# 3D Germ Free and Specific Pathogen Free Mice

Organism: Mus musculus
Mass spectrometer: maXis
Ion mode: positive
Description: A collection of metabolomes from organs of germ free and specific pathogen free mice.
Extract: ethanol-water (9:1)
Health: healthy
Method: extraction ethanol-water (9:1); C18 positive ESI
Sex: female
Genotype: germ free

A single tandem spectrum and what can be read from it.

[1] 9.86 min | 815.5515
- dominant (> 70 %): 184.0740 [C5H15NO4P+]
- minor (10–30 %): 104.1073 [C5H14NO+]; 151.1071 [C5H15N2O3+]; 177.1301; 185.0769; 252.8802; 296.1870 [C16H26NO4+]; 429.1477; 537.3938; 538.3931
- trace (≤ 10 %): 128.0847; 162.9113; 187.1599; 236.2300; 243.1015 [C15H15O3+]; 267.2660; 279.1793 [C13H27O6+]; 303.1932 [C14H27N2O5+]; 438.2133; 497.3284; 498.0157; 504.3438 [C26H51NO6P+]; 531.4522; 539.4327; 576.4076; 578.3468 [C28H53NO9P+]; 735.5867 [C43H79N2O7+ (loss of HPO3)]; 812.5192
Annotation: Tentative composition C43H80N2O10P+. (p = 0.79)
